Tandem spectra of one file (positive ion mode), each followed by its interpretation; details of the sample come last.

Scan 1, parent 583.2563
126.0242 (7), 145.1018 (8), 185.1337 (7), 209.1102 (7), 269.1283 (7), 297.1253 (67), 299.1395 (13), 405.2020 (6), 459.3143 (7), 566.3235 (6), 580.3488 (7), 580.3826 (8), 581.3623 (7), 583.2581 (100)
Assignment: Tentative composition C33H35N4O6+. RT 4.8 min.
Assigned peaks: m/z 145.1018 C11H13+; m/z 269.1283 C16H17N2O2+; m/z 297.1253 C20H15N3+•; m/z 299.1395 C17H19N2O3+; m/z 405.2020 C21H29N2O6+; m/z 583.2581 C33H35N4O6+ (precursor)

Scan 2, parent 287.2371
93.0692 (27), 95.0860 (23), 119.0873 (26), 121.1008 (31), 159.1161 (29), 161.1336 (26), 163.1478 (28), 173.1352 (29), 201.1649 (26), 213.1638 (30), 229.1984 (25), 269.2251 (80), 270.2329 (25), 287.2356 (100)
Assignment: Composition C20H31O+; not identified further. RT 4.9 min.

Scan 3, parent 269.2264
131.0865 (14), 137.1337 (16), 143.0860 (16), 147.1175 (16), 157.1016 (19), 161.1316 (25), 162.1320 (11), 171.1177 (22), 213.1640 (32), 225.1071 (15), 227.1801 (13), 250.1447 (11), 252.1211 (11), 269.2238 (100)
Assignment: Losses from the precursor: C3H6 to 227.1801, C4H8 to 213.1640. Small ions: 171.1177 C13H15+, 157.1016 C12H13+, 147.1175 C11H15+, 143.0860 C11H11+. Formula: undetermined. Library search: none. RT 4.9 min.

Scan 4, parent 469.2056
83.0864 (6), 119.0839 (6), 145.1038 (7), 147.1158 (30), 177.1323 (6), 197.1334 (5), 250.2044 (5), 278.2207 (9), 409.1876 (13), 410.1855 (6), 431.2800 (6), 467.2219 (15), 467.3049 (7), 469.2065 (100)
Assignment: Tentative composition C21H34NaO10+. This scan alone may not settle the call. RT 4.9 min.

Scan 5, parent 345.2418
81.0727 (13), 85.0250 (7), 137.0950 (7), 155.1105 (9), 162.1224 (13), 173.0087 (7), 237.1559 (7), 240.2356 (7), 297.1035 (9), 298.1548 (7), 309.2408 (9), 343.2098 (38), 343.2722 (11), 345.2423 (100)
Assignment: Tentative composition C22H33O3+. This scan alone may not settle the call. RT 4.9 min.

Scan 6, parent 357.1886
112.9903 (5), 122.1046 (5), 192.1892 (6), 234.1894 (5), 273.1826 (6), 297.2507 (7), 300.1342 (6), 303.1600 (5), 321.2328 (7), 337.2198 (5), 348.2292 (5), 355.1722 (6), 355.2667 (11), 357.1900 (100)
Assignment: Tentative composition C16H30NaO7+. May be an in-source fragment. RT 4.9 min.

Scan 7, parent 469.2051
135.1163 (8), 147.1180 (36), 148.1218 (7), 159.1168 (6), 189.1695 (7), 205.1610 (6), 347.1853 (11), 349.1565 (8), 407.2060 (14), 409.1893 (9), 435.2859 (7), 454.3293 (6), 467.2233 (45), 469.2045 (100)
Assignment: Tentative composition C21H34NaO10+. This scan alone may not settle the call. RT 4.9 min.

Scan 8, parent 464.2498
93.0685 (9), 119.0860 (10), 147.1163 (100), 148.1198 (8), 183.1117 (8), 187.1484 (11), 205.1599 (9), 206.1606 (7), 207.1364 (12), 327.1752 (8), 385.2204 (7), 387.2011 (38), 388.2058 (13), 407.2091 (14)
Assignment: Tentative composition C21H38NO10+. This scan alone may not settle the call. RT 4.9 min.
Assigned peaks: m/z 119.0860 C9H11+; m/z 147.1163 C11H15+; m/z 187.1484 C14H19+; m/z 385.2204 C20H33O7+ loss of CH5NO3; m/z 387.2011 C19H31O8+ loss of C2H7NO2

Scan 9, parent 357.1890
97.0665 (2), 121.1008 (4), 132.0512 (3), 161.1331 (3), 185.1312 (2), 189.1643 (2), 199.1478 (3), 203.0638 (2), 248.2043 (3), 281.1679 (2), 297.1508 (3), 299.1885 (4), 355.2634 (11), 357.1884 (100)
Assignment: Small ions: 161.1331 C12H17+, 121.1008 C9H13+. Formula: undetermined. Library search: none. RT 4.9 min.

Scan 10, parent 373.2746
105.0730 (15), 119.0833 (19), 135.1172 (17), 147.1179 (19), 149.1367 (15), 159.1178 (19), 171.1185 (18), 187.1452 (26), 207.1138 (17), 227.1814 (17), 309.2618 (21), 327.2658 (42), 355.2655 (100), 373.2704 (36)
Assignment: Tentative composition C24H37O3+. RT 4.9 min.

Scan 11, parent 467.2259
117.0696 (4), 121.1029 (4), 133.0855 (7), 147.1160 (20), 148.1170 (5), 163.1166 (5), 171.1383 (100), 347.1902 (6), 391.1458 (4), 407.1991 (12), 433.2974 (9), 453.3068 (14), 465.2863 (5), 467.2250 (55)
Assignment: Tentative composition C22H36NaO9+. This scan alone may not settle the call. RT 4.9 min.
Assigned peaks: m/z 133.0855 C6H13O3+; m/z 147.1160 C11H15+; m/z 171.1383 C10H19O2+; m/z 467.2250 C22H36NaO9+ (precursor)

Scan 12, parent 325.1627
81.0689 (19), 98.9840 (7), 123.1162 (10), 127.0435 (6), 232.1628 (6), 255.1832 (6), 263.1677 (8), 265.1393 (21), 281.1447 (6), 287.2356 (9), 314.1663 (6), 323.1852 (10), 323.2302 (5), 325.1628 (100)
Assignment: Tentative composition C15H26NaO6+. This scan alone may not settle the call. RT 4.9 min.

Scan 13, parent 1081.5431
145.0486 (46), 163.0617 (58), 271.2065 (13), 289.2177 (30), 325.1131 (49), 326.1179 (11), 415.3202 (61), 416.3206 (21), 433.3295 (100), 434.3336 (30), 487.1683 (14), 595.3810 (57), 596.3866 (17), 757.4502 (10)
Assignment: Formula: undetermined. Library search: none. RT 4.9 min.

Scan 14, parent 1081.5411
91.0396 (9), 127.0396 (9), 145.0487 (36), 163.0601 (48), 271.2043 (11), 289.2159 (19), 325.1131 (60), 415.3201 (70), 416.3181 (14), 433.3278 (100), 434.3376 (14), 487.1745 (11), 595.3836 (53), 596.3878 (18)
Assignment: Composition C51H85O24+; not identified further. Class: Steroids and steroid derivatives. RT 5.0 min.
Assigned peaks: m/z 91.0396 C3H7O3+; m/z 127.0396 C6H7O3+; m/z 145.0487 C6H9O4+; m/z 163.0601 C6H11O5+; m/z 289.2159 C19H29O2+; m/z 325.1131 C12H21O10+; m/z 415.3201 C27H43O3+; m/z 434.3376 C27H46O4+•; m/z 487.1745 C29H27O7+; m/z 595.3836 C33H55O9+

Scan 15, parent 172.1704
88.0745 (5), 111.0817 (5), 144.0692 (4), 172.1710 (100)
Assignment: Tentative composition C10H22NO+. This scan alone may not settle the call. RT 5.0 min.

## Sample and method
Organism: Homo sapiens
Instrument: maXis
Preparation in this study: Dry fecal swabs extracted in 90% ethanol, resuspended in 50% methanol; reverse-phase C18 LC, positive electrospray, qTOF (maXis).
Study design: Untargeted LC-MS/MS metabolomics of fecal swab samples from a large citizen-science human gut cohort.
Clinical group: unhealthy (not otherwise specified)
Material: feces
Extract: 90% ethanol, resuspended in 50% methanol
Study: AmericanGut3K dataset
Repository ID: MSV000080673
